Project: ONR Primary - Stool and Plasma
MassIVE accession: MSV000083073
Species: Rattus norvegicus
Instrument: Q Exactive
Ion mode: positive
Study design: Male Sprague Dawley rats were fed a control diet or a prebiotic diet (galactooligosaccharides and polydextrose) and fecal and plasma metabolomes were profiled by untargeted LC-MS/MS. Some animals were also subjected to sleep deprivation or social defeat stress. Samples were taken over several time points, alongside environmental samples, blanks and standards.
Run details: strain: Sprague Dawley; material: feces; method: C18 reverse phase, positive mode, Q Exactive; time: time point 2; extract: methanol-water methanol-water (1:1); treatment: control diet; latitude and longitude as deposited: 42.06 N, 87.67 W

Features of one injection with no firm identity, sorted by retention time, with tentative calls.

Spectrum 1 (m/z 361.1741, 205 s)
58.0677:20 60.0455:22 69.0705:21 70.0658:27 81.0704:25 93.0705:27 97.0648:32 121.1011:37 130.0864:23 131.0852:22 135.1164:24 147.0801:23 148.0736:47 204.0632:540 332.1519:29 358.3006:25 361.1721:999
Tentative composition C17H26N2NaO5+. A better scan would help confirm this.
Fragment ions: 361.1721 C17H26N2NaO5+ (precursor); 204.0632 C9H11NNaO3+; 148.0736 C7H11NNaO+; 147.0801 C10H11O+; 135.1164 C10H15+; 131.0852 C10H11+; 130.0864 C6H12NO2+; 121.1011 C9H13+; 97.0648 C6H9O+; 93.0705 C7H9+; 81.0704 C6H9+; 70.0658 C4H8N+

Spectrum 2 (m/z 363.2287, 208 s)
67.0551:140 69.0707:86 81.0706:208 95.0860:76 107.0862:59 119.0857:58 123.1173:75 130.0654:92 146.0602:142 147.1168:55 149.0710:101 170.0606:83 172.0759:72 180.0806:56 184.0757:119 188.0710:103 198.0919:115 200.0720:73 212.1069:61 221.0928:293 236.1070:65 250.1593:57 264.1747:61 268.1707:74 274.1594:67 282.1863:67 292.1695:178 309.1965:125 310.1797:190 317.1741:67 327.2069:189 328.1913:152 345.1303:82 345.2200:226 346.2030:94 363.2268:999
Likely metal adduct ion.

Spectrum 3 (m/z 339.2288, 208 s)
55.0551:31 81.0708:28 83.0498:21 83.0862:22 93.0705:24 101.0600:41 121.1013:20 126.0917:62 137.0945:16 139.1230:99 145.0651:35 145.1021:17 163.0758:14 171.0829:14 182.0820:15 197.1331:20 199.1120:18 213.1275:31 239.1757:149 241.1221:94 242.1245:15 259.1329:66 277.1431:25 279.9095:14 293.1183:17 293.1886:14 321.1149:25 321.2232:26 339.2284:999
By mass alone: 139.1230 C8H15N2+, 126.0917 C7H12NO+, 121.1013 C9H13+, 101.0600 C5H9O2+, 93.0705 C7H9+, 83.0862 C6H11+, 83.0498 C5H7O+. Formula: undetermined. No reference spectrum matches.

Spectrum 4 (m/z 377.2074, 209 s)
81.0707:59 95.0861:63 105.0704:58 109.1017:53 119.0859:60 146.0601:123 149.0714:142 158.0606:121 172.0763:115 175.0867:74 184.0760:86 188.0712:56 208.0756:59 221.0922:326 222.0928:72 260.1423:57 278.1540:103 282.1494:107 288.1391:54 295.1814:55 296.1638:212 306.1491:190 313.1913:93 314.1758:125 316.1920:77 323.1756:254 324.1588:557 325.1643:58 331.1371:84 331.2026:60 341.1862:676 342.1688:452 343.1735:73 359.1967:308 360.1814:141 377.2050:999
Neutral losses: NH3 to 360.1814, H2O to 359.1967, 2 H2O to 341.1862, 3 H2O to 323.1756. By mass alone: 119.0859 C9H11+, 109.1017 C8H13+, 105.0704 C8H9+, 95.0861 C7H11+. Formula: undetermined. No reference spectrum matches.

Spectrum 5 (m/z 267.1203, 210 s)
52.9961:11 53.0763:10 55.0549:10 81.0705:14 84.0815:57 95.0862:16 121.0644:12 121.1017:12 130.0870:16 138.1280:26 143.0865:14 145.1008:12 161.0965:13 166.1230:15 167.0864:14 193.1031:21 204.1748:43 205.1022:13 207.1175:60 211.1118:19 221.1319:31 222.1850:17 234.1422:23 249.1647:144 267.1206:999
By mass alone: 167.0864 C13H11+, 130.0870 C6H12NO2+, 121.1017 C9H13+, 95.0862 C7H11+, 84.0815 C5H10N+, 81.0705 C6H9+, 55.0549 C4H7+. Possible markers: 84.0815 (lysine or pipecolate immonium). Formula: undetermined. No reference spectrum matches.

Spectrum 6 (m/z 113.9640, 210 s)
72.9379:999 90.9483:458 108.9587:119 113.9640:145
Likely iron adduct ion: FeC2H4NO+.

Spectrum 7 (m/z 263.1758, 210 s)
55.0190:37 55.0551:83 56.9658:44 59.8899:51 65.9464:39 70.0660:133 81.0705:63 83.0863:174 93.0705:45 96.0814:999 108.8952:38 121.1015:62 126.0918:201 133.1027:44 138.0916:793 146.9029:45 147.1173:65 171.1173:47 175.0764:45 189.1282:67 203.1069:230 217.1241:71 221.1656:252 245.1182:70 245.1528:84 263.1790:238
Tentative composition C15H23N2O2+.
Fragment ions: 263.1790 C15H23N2O2+ (precursor); 221.1656 C13H21N2O+ (C2H2O lost); 203.1069 C13H15O2+ (C2H8N2 lost); 189.1282 C13H17O+ (C2H6N2O lost); 175.0764 C11H11O2+ (C4H12N2 lost); 171.1173 C13H15+ (C2H8N2O2 lost); 147.1173 C11H15+; 138.0916 C8H12NO+; 126.0918 C7H12NO+; 121.1015 C9H13+; 96.0814 C6H10N+; 93.0705 C7H9+; 83.0863 C6H11+; 81.0705 C6H9+; 70.0660 C4H8N+; 55.0551 C4H7+

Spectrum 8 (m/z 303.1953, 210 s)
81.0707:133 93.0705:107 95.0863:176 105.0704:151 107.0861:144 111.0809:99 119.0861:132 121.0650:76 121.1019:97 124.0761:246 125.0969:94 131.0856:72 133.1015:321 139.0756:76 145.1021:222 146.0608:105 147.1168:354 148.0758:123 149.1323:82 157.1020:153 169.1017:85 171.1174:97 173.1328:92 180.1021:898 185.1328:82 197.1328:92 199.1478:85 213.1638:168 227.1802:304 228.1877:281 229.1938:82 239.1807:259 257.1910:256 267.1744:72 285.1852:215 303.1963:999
Ion formula C19H27O3+; adduct and structure open.
Fragment ions: 303.1963 C19H27O3+ (precursor); 285.1852 C19H25O2+ (H2O lost); 267.1744 C19H23O+ (2 H2O lost); 257.1910 C18H25O+ (CH2O2 lost); 239.1807 C18H23+ (CH2O2 + H2O lost); 228.1877 C17H24+•; 227.1802 C17H23+ (C2H4O3 lost); 213.1638 C16H21+ (C3H6O3 lost); 199.1478 C15H19+; 197.1328 C15H17+; 185.1328 C14H17+; 173.1328 C13H17+; 171.1174 C13H15+; 169.1017 C13H13+; 157.1020 C12H13+; 149.1323 C11H17+; 147.1168 C11H15+; 145.1021 C11H13+; 139.0756 C8H11O2+; 133.1015 C10H13+; 131.0856 C10H11+; 125.0969 C8H13O+; 121.1019 C9H13+; 121.0650 C8H9O+; 119.0861 C9H11+; 111.0809 C7H11O+; 107.0861 C8H11+; 105.0704 C8H9+; 95.0863 C7H11+; 93.0705 C7H9+; 81.0707 C6H9+

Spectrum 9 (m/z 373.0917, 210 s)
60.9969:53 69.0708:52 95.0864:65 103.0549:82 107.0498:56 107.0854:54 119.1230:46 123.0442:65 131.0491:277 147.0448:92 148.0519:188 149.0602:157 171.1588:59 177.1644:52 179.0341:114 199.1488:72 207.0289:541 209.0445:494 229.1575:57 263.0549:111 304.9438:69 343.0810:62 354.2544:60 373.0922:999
Tentatively COc1c2c(cc3ccc(=O)oc13)OC(c1ccc(O)c(O)c1)C(CO)O2 or a related isomer (C19H16O8, [M+H]+). Likely class: Coumarinolignans.
Fragment ions: 373.0922 C19H17O8+ (precursor); 343.0810 C18H15O7+ (CH2O lost); 263.0549 C13H11O6+; 209.0445 C10H9O5+; 207.0289 C10H7O5+; 179.0341 C9H7O4+; 149.0602 C9H9O2+; 148.0519 C9H8O2+•; 147.0448 C9H7O2+; 131.0491 C9H7O+; 123.0442 C7H7O2+; 107.0854 C8H11+; 107.0498 C7H7O+; 103.0549 C8H7+; 95.0864 C7H11+; 69.0708 C5H9+
Chance of each structure for C19H16O8 [M+H]+: COc1c2c(cc3ccc(=O)oc13)OC(c1ccc(O)c(O)c1)C(CO)O2: 0.17; COc1cc2ccc(=O)oc2c2c1OC(c1ccc(O)c(O)c1)C(CO)O2 (in silico): 0.08; COc1cc2ccc(=O)oc2c2c1OC(CO)C(c1ccc(O)c(O)c1)O2 (in silico): 0.04; other: 0.71

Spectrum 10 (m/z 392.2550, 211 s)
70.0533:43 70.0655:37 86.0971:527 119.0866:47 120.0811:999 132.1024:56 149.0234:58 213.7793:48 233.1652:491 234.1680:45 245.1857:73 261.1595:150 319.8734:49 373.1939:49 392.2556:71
Tentatively Phe-Leu-Leu, CC(C)CC(NC(=O)C(CC(C)C)NC(=O)C(N)Cc1ccccc1)C(=O)O or a related isomer (C21H33N3O4, [M+H]+). Likely class: Polypeptides.
Fragment ions: 392.2556 C21H34N3O4+ (precursor); 261.1595 C15H21N2O2+; 245.1857 C12H25N2O3+; 233.1652 C14H21N2O+; 149.0234 C8H5O3+; 132.1024 C6H14NO2+; 120.0811 C8H10N+; 119.0866 C9H11+; 86.0971 C5H12N+
Chance of each structure for C21H33N3O4 [M+H]+: Phe-Leu-Leu, CC(C)CC(NC(=O)C(CC(C)C)NC(=O)C(N)Cc1ccccc1)C(=O)O: 0.34; Phe-Leu-Ile, CCC(C)C(NC(=O)C(CC(C)C)NC(=O)C(N)Cc1ccccc1)C(=O)O: 0.14; Phe-Ile-Leu, CCC(C)C(NC(=O)C(N)Cc1ccccc1)C(=O)NC(CC(C)C)C(=O)O: 0.08; Phe-Ile-Ile, CCC(C)C(NC(=O)C(NC(=O)C(N)Cc1ccccc1)C(C)CC)C(=O)O: 0.05; other: 0.39

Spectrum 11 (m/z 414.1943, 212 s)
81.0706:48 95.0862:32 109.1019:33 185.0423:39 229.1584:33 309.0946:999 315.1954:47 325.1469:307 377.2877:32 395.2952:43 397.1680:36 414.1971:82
Candidate ion formulas, none certain: C20H32NO6S+, score 0.28. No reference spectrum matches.

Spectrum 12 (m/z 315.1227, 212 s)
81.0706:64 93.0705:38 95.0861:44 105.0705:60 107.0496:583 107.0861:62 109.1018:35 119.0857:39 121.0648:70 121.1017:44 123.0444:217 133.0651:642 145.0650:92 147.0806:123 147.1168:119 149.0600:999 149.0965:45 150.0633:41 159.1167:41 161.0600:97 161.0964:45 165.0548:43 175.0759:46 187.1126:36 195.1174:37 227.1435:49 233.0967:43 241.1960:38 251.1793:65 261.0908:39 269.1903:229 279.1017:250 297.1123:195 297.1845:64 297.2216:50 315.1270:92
Ion C18H19O5+, likely [M+H]+ of C18H18O5; structure open. Likely class: Furanoid lignans.
Fragment ions: 315.1270 C18H19O5+ (precursor); 297.1123 C18H17O4+ (H2O lost); 279.1017 C18H15O3+ (2 H2O lost); 233.0967 C17H13O+ (CH6O4 lost); 227.1435 C16H19O+ (C2O4 lost); 175.0759 C11H11O2+; 165.0548 C9H9O3+; 161.0964 C11H13O+; 161.0600 C10H9O2+; 159.1167 C12H15+; 149.0965 C10H13O+; 149.0600 C9H9O2+; 147.1168 C11H15+; 147.0806 C10H11O+; 145.0650 C10H9O+; 133.0651 C9H9O+; 123.0444 C7H7O2+; 121.1017 C9H13+; 121.0648 C8H9O+; 107.0861 C8H11+; 107.0496 C7H7O+; 105.0705 C8H9+; 95.0861 C7H11+; 81.0706 C6H9+
Chance of each structure for C18H18O5 [M+H]+: 4-Hydroxyenterolactone, O=C1OCC(Cc2cccc(O)c2)C1Cc1ccc(O)c(O)c1: 0.23; 4'-Hydroxyenterolactone, O=C1OCC(Cc2ccc(O)c(O)c2)C1Cc1cccc(O)c1: 0.20; 5-Hydroxyenterolactone, O=C1OCC(Cc2cccc(O)c2)C1Cc1cc(O)cc(O)c1: 0.06; 2'-Hydroxyenterolactone, O=C1OCC(Cc2cccc(O)c2O)C1Cc1cccc(O)c1: 0.05; other: 0.46

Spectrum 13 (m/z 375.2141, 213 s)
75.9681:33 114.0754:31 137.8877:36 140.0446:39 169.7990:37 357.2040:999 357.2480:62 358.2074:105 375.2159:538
Tentatively Prostaglandin E2, CCCCCC(O)C=CC1C(O)CC(=O)C1CC=CCCCC(=O)O or a related isomer (C20H32O5, [M+Na]+).
Fragment ions: 375.2159 C20H32NaO5+ (precursor); 357.2040 C20H30NaO4+ (H2O lost)
Chance of each structure for C20H32O5 [M+Na]+: Prostaglandin E2, CCCCCC(O)C=CC1C(O)CC(=O)C1CC=CCCCC(=O)O: 0.42; PGI2, CCCCCC(O)C=CC1C(O)CC2OC(=CCCCC(=O)O)CC21: 0.28; Prostaglandin H2, CCCCCC(O)C=CC1C2CC(OO2)C1CC=CCCCC(=O)O: 0.10; other: 0.20

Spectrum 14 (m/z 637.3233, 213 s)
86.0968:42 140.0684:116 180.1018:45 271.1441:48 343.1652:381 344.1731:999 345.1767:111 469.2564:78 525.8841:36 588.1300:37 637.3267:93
Ion C34H45N4O8+, likely [2M+H]+ of C17H22N2O4; structure open. Another ion of the same compound would help confirm this.
Fragment ions: 637.3267 C34H45N4O8+ (precursor); 469.2564 C23H37N2O8+; 344.1731 C19H24N2O4+•; 343.1652 C19H23N2O4+; 271.1441 C16H19N2O2+; 180.1018 C10H14NO2+; 86.0968 C5H12N+

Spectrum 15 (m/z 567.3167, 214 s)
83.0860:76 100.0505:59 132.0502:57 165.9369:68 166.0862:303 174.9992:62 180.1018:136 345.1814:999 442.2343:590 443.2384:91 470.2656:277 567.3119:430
By mass alone: 100.0505 C3H6N3O+, 83.0860 C6H11+. Formula: undetermined. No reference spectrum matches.
